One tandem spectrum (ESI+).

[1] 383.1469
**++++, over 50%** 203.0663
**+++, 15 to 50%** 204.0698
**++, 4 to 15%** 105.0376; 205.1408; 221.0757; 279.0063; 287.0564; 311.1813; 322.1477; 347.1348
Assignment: Ion formula probably C20H24NaO6+. Retention time: 3.6 min.

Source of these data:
Study organism: Homo sapiens
Instrument: maXis
Sample: material: personal beauty product; method: UPLC-Q-TOF maXis positive mode
Dataset: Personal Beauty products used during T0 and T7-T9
